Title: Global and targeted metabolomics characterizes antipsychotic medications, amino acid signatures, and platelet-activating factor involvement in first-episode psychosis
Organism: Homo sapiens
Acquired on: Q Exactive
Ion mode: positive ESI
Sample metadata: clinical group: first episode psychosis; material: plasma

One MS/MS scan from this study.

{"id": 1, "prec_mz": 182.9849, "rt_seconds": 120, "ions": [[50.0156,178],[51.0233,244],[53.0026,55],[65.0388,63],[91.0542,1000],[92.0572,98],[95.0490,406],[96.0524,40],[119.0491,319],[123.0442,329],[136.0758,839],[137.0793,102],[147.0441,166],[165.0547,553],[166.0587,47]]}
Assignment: Reads as inorganic or metal-containing ion. This scan alone may not settle the call. (p = 0.78)
